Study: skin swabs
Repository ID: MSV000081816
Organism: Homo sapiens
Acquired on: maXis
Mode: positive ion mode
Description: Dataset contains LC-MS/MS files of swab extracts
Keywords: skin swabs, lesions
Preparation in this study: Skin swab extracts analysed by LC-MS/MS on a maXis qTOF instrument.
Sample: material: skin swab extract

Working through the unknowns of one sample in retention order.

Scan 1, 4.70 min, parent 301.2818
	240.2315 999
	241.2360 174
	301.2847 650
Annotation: Tentatively lauramidopropyl dimethylamine oxide, CCCCCCCCCCCC(=O)NCCC[N+](C)(C)[O-] or a related isomer (C17H36N2O2, [M+H]+). Likely class: Fatty Acyls. A better scan would help confirm this.
Candidates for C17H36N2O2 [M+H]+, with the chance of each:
  lauramidopropyl dimethylamine oxide, CCCCCCCCCCCC(=O)NCCC[N+](C)(C)[O-], p=0.66
  none of these, p=0.34
Peak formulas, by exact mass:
  240.2315 C15H30NO+ (loss of C2H7NO)
  301.2847 C17H37N2O2+ precursor

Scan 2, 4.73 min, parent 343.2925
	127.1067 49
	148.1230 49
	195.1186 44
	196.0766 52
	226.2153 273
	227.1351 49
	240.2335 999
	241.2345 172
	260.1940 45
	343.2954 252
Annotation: The ion is C19H39N2O3+. Likely class: Carboxylic acids and derivatives. A better scan would help confirm this.
Peak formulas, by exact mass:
  226.2153 C14H28NO+
  240.2335 C15H30NO+
  343.2954 C19H39N2O3+ precursor

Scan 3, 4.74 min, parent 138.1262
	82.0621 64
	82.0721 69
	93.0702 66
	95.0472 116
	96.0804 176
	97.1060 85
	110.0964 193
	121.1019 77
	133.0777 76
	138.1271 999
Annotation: Ion C9H16N+, likely [M+H]+ of C9H15N; structure open.
Candidates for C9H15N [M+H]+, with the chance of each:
  Triallylamine, C=CCN(CC=C)CC=C, p=0.49
  none of these, p=0.51
Peak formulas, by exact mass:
  93.0702 C7H9+ (loss of C2H7N)
  96.0804 C6H10N+ (loss of C3H6)
  110.0964 C7H12N+ (loss of C2H4)
  121.1019 C9H13+ (loss of NH3)
  138.1271 C9H16N+ precursor

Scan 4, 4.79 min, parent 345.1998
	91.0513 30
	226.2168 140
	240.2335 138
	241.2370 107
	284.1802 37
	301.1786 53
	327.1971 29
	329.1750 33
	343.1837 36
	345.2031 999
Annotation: The ion is C19H30NaO4+. Another ion of the same compound would help confirm this.

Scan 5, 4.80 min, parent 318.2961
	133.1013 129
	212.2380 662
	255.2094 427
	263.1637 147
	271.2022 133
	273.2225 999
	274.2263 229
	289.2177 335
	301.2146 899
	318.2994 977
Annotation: Ion formula probably C18H40NO3+. Much of the strong signal is not assigned to this ion.

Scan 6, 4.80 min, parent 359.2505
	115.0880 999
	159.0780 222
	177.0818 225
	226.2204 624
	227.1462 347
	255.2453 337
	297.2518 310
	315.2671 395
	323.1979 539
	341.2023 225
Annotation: Ion formula probably C18H35N2O5+. A better scan would help confirm this.
Peak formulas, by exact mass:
  115.0880 C5H11N2O+
  159.0780 C6H11N2O3+
  255.2453 C15H31N2O+
  297.2518 C17H33N2O2+ (loss of CH2O3)
  315.2671 C17H35N2O3+ (loss of CO2)

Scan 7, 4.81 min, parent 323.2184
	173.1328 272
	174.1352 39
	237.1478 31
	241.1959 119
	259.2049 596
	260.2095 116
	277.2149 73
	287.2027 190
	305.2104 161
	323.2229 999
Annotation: Ion C19H31O4+, likely [M+H]+ of C19H30O4; structure open.
Peak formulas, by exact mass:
  173.1328 C13H17+
  237.1478 C14H21O3+ (loss of C5H10O)
  241.1959 C18H25+ (loss of CH6O4)
  259.2049 C18H27O+ (loss of CH2O2 + H2O)
  277.2149 C18H29O2+ (loss of CH2O2)
  287.2027 C19H27O2+ (loss of 2 H2O)
  305.2104 C19H29O3+ (loss of H2O)
  323.2229 C19H31O4+ precursor

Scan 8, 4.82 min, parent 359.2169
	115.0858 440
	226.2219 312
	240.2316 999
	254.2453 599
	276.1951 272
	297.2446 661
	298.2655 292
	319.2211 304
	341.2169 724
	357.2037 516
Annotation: Small ions: 115.0858 C5H11N2O+.

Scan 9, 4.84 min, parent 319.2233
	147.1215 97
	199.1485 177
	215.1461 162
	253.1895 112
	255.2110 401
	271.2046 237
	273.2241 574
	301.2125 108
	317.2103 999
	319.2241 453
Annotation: Ion formula probably C20H31O3+.
Peak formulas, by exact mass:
  199.1485 C15H19+
  255.2110 C19H27+ (loss of CH2O2 + H2O)
  271.2046 C19H27O+ (loss of CH4O2)
  273.2241 C19H29O+ (loss of CH2O2)
  301.2125 C20H29O2+ (loss of H2O)
  319.2241 C20H31O3+ precursor

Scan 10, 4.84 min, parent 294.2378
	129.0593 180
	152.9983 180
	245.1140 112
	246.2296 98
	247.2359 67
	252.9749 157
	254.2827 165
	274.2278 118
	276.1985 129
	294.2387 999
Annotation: Ion formula probably C16H33NNaO2+. Another ion of the same compound would help confirm this. Much of the strong signal is not assigned to this ion.

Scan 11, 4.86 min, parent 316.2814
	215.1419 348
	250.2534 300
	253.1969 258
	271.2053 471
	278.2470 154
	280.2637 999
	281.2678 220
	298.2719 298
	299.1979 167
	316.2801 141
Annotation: Ion formula probably C18H38NO3+. A better scan would help confirm this.

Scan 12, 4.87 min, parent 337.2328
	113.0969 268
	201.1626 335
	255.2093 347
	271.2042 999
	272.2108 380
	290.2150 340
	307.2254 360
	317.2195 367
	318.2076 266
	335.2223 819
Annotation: Unassigned.

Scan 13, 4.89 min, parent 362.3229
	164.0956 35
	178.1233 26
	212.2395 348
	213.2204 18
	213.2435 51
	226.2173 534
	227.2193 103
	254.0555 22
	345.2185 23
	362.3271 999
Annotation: Ion formula probably C20H44NO4+.

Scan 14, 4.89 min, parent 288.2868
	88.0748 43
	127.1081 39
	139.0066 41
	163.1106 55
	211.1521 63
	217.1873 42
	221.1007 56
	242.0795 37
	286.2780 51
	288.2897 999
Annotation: Ion formula probably C17H38NO2+. A better scan would help confirm this.

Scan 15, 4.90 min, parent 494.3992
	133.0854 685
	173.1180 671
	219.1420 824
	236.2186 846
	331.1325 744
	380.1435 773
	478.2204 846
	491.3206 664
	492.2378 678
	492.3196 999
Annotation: Ion formula probably C26H56NO7+. A better scan would help confirm this. Much of the strong signal is not assigned to this ion.

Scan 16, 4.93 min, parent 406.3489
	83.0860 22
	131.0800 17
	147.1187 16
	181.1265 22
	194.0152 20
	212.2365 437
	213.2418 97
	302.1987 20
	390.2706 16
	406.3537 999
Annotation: Ion C22H48NO5+, likely [M+H]+ of C22H47NO5; structure open. A better scan would help confirm this.
Candidates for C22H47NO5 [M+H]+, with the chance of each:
  CCCCCCCCCCCCNCCOCCOCCOCCOCCO (in silico), p=0.17
  none of these, p=0.83
Peak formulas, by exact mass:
  83.0860 C6H11+
  212.2365 C14H30N+
  406.3537 C22H48NO5+ precursor

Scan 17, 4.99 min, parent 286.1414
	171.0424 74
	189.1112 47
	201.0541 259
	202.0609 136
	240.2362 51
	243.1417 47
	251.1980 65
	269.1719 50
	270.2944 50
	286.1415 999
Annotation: The ion is C17H20NO3+. A better scan would help confirm this.

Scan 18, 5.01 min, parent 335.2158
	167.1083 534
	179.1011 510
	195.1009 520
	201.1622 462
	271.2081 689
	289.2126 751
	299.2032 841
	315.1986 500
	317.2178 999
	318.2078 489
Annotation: Ion formula probably C20H29O4+. What was isolated is the M+2 isotope of that ion.

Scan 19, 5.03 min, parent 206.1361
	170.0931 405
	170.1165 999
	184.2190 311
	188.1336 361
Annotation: Ion C9H20NO4+, likely [M+H]+ of C9H19NO4; structure open. A better scan would help confirm this.
Candidates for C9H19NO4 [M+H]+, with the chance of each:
  Dexpanthenol, CC(C)(CO)C(O)C(=O)NCCCO, p=0.35
  CCCC(O)C1NC(CO)C(O)C1O, p=0.05
  2-(hydroxymethyl)-6-propylpiperidine-3,4,5-triol, CCCC1NC(CO)C(O)C(O)C1O, p=0.04
  none of these, p=0.56
Peak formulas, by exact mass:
  170.1165 C9H16NO2+ (loss of 2 H2O)

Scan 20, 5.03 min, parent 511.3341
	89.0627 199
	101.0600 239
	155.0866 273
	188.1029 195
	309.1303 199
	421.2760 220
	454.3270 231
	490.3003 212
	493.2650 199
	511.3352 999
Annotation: Ion formula probably C30H48NaO5+. Another ion of the same compound would help confirm this. Much of the strong signal is not assigned to this ion.

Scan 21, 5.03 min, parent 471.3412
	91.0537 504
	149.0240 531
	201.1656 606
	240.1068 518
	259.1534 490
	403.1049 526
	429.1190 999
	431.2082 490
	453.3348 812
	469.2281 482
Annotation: Ion formula probably C30H47O4+. A better scan would help confirm this. Much of the strong signal is not assigned to this ion.

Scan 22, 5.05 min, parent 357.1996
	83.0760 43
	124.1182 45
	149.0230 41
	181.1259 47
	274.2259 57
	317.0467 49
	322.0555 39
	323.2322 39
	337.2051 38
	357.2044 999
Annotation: Ion formula probably C20H30NaO4+. A better scan would help confirm this.

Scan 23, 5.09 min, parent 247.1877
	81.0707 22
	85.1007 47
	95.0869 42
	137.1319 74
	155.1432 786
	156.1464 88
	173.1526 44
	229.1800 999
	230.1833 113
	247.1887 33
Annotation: A weak lead: MG 10:0, C13H26O4, [M+H]+.
Peak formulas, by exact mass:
  85.1007 C6H13+
  95.0869 C7H11+
  137.1319 C10H17+
  155.1432 C10H19O+ (loss of C3H8O3)
  173.1526 C10H21O2+ (loss of C3H6O2)
  229.1800 C13H25O3+ (loss of H2O)
  247.1887 C13H27O4+ precursor

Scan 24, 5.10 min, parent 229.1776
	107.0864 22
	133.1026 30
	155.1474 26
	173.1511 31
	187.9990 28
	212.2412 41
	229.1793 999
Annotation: Ion formula probably C13H25O3+. A better scan would help confirm this.

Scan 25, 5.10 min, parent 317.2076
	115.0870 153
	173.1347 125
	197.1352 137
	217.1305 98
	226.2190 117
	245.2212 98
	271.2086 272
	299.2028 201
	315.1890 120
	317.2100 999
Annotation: Ion formula probably C20H29O3+. A better scan would help confirm this.

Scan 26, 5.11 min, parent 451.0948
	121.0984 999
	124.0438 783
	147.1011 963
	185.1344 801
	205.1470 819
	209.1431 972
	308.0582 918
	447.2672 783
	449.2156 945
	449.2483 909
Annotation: Ion formula probably C22H20NaO9+. Another ion of the same compound would help confirm this. Much of the strong signal is not assigned to this ion.

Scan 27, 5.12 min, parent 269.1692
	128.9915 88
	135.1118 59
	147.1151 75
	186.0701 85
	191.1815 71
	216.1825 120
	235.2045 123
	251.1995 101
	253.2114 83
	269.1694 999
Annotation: The ion is C13H26NaO4+. Another ion of the same compound would help confirm this.

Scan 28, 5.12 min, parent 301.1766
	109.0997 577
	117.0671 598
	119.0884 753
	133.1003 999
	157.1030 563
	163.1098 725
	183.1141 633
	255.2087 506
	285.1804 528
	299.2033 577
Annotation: Ion formula probably C19H25O3+. A better scan would help confirm this.

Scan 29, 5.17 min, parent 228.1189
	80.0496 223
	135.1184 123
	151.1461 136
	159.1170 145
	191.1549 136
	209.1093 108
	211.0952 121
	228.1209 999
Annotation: Ion formula probably C9H19NNaO4+. Another ion of the same compound would help confirm this.

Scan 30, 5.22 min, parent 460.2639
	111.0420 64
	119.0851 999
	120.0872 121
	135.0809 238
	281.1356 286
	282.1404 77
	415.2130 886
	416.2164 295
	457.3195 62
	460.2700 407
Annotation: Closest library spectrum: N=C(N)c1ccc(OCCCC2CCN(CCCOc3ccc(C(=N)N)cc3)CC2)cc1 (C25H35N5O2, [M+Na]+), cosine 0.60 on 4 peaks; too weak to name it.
